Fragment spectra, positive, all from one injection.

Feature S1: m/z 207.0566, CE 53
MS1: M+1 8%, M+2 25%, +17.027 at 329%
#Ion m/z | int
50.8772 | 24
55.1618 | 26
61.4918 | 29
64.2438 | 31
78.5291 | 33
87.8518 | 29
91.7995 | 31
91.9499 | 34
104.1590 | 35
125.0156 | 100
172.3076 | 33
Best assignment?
Ion formula probably C12H12ClO+. This scan alone may not settle the call. Much of the strong signal is not assigned to this ion. It comes off at 1856 s.

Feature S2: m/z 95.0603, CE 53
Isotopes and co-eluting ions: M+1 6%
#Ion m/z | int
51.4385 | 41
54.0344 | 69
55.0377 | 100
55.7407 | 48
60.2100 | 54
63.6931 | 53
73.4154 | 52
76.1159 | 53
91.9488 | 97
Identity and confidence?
The ion is C5H7N2+. This scan alone may not settle the call. Much of the strong signal is not assigned to this ion. It comes off at 1842 s.

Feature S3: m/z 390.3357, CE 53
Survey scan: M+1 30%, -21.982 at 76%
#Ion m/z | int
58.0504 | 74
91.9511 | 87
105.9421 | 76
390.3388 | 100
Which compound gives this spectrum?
Ion formula probably C25H44NO2+. This scan alone may not settle the call. Much of the strong signal is not assigned to this ion. It comes off at 1838 s.

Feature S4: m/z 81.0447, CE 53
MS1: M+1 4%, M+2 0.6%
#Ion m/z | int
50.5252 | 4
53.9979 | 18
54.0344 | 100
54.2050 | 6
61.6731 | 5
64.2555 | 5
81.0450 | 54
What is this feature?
Ion C4H5N2+, likely [M+H]+ of C4H4N2; structure open. (p = 0.88). It comes off at 1841 s.
Assigned peaks: 54.0344 C3H4N+ (loss of HCN) | 81.0450 precursor
Structure candidates for C4H4N2 [M+H]+, most likely first: 0.29 Pyrimidine, c1cncnc1 | 0.07 Pyridazine, c1ccnnc1 | 0.07 Pyrazine, c1cnccn1 | 0.57 not listed

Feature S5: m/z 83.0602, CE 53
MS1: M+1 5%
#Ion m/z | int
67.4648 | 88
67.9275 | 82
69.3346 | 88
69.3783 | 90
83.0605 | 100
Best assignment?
The ion is C4H7N2+. This scan alone may not settle the call. Much of the strong signal is not assigned to this ion. It comes off at 1859 s.

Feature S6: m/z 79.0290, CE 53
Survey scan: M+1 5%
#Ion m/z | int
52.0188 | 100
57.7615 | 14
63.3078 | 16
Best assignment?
The ion is C4H3N2+. This scan alone may not settle the call. (p = 0.94). It comes off at 1849 s.
Assigned peaks: 52.0188 C3H2N+ (loss of HCN)

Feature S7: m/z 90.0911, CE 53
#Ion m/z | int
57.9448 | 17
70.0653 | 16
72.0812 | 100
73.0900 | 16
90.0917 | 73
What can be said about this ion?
Ion C4H12NO+, likely [M+H]+ of C4H11NO; structure open. Class: Organonitrogen compounds. (p = 0.88) The spectrum may be mixed. It comes off at 1838 s.
Assigned peaks: 72.0812 C4H10N+ (loss of H2O) | 90.0917 precursor
Structure candidates for C4H11NO [M+H]+, most likely first: 0.41 Dimethylethanolamine, CN(C)CCO | 0.08 N-methylpropan-2-amine oxide, CC(C)[NH+](C)[O-] | 0.07 2-(ethylamino)ethanol, CCNCCO | 0.44 not listed

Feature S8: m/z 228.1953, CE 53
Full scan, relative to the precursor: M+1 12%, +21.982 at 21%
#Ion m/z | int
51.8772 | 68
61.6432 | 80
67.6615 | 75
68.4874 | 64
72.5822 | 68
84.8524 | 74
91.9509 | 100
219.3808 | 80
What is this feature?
Ion formula probably C13H26NO2+. This scan alone may not settle the call. Much of the strong signal is not assigned to this ion. It comes off at 1838 s.

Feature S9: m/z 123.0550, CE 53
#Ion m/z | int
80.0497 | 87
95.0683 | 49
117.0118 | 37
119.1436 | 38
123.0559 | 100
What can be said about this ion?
Ion C6H7N2O+, likely [M+H]+ of C6H6N2O; structure open. The spectrum may be mixed. It comes off at 1845 s.

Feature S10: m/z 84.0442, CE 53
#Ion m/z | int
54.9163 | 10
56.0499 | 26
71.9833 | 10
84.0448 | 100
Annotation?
Ion C4H6NO+, likely [M+H]+ of C4H5NO; structure open. (p = 0.74) The spectrum may be mixed. It comes off at 1842 s.
Assigned peaks: 56.0499 C3H6N+ (loss of CO) | 84.0448 precursor
Structure candidates for C4H5NO [M+H]+, most likely first: 0.07 allyl isocyanate, C=CCN=C=O | 0.05 3-methylideneazetidin-2-one, C=C1CNC1=O | 0.04 3-ethenylaziridin-2-one, C=CC1NC1=O | 0.84 not listed

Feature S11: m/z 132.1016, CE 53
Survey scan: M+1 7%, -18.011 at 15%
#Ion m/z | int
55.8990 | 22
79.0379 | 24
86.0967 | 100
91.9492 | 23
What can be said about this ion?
Ion C6H14NO2+, likely [M+H]+ of C6H13NO2; structure open. Class: Carboxylic acids and derivatives. (p = 0.77). It comes off at 1855 s.
Assigned peaks: 86.0967 C5H12N+ (loss of CH2O2)
Structure candidates for C6H13NO2 [M+H]+, most likely first: 0.27 Isoleucine, CCC(C)C(N)C(=O)O | 0.05 Leucine, CC(C)CC(N)C(=O)O | 0.68 not listed

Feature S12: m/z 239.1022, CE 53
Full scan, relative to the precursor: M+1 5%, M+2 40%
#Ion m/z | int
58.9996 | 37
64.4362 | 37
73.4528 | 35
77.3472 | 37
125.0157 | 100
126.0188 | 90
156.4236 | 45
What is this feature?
Ion formula probably C11H15N2O4+. Much of the strong signal is not assigned to this ion. It comes off at 1842 s.

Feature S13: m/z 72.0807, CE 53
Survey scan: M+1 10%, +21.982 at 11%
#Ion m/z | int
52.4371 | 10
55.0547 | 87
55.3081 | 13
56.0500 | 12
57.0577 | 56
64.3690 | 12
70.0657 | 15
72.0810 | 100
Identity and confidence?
The ion is C4H10N+. (p = 1.00). It comes off at 1838 s.
Assigned peaks: 55.0547 C4H7+ (loss of NH3) | 56.0500 C3H6N+ (loss of CH4) | 72.0810 precursor

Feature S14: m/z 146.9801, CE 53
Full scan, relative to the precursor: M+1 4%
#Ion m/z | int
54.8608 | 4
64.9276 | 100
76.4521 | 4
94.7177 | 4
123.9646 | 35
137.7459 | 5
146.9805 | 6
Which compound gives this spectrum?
Reads as inorganic or metal-containing ion. (p = 0.80). It comes off at 1848 s.

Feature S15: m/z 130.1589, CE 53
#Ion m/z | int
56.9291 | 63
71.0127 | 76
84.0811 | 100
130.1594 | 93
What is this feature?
Ion formula probably C8H20N+. Much of the strong signal is not assigned to this ion. The spectrum may be mixed. It comes off at 1842 s.

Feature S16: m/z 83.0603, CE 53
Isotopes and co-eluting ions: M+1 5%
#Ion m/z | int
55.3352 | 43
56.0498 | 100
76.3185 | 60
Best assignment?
The ion is C4H7N2+. This scan alone may not settle the call. It comes off at 1845 s.

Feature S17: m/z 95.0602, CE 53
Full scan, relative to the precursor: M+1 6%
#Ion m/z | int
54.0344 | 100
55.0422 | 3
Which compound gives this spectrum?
The ion is C5H7N2+. (p = 0.97). It comes off at 1841 s.
Assigned peaks: 54.0344 C3H4N+ (loss of C2H3N)

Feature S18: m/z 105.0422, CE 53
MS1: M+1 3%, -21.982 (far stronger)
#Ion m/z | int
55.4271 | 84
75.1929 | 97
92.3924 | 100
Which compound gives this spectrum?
The ion is C4H6N2Na+. This ion alone may not settle the call. Much of the strong signal is not assigned to this ion. It comes off at 1849 s.

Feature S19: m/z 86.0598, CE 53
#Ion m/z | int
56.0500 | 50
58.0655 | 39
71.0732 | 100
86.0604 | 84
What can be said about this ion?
Ion C4H8NO+, likely [M+H]+ of C4H7NO; structure open. The spectrum may be mixed. It comes off at 1849 s.

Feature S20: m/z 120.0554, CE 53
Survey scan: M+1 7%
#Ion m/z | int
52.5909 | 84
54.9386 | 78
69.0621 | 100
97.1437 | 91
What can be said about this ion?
Ion formula probably C6H6N3+. This scan alone may not settle the call. Much of the strong signal is not assigned to this ion. It comes off at 1856 s.

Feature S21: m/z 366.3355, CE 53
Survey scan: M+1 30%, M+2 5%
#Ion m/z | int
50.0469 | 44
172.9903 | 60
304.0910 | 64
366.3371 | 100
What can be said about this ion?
Ion formula probably C23H44NO2+. This scan alone may not settle the call. Much of the strong signal is not assigned to this ion. It comes off at 1852 s.

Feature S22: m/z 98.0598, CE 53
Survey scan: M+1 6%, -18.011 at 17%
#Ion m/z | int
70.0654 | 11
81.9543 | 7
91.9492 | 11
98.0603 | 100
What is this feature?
Ion formula probably C5H8NO+. It comes off at 1852 s.

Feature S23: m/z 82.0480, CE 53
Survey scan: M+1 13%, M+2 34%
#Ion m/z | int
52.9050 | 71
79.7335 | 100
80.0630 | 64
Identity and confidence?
The ion is C4H5N2+. The selected precursor is its M+1 isotope peak. It comes off at 1852 s.

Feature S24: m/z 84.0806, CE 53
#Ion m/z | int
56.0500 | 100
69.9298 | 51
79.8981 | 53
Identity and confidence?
Ion C5H10N+, likely [M+H]+ of C5H9N; structure open. The spectrum may be mixed. It comes off at 1849 s.

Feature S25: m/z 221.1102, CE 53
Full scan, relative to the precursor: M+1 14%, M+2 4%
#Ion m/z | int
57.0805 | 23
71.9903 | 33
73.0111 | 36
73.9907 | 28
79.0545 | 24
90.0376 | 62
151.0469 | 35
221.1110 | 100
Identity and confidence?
[M+H]+ of C12H16N2S; best candidate, uncertain: Xylazine, Cc1cccc(C)c1NC1=NCCCS1. Class: Benzene and substituted derivatives. (p = 0.64). It comes off at 1849 s.
Assigned peaks: 71.9903 C2H2NS+ | 73.0111 C3H5S+ | 79.0545 C6H7+ | 90.0376 C3H8NS+ | 221.1110 precursor
Structure candidates for C12H16N2S [M+H]+, most likely first: 0.64 Xylazine, Cc1cccc(C)c1NC1=NCCCS1 | 0.36 not listed

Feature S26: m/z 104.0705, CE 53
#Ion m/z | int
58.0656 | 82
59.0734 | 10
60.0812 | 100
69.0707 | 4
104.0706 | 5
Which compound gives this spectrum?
Ion C4H10NO2+, likely [M+H]+ of C4H9NO2; structure open. (p = 0.74) The spectrum may be mixed. It comes off at 1842 s.
Assigned peaks: 58.0656 C3H8N+ (loss of CH2O2) | 60.0812 C3H10N+ (loss of CO2) | 104.0706 precursor

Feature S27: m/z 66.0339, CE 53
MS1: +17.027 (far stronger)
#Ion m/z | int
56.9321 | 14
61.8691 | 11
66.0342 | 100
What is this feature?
Ion formula probably C4H4N+. This ion alone may not settle the call. It comes off at 1845 s.

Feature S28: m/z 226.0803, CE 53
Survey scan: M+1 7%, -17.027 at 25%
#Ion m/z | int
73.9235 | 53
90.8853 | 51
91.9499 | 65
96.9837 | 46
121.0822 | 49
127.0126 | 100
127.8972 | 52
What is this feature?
Ion formula probably C12H15ClNO+. The selected precursor is its M+2 isotope peak. It comes off at 1839 s.

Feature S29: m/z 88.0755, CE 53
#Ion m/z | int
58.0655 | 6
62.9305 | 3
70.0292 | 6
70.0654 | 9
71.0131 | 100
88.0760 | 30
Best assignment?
The ion is C4H10NO+. Much of the strong signal is not assigned to this ion. The spectrum may be mixed. It comes off at 1856 s.

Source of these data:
Organism or sample type: Rattus norvegicus
MS platform: Thermo Q Exactive Orbitrap
Study design: Untargeted serum metabolomics of rats tested the effect of chronic social isolation, a depression model, and of chronic fluoxetine treatment. Group-housed control and isolated rats received fluoxetine or saline vehicle for 3 weeks.
Time: 3 weeks treatment
Treatment: vehicle (saline)
Material: serum
Health: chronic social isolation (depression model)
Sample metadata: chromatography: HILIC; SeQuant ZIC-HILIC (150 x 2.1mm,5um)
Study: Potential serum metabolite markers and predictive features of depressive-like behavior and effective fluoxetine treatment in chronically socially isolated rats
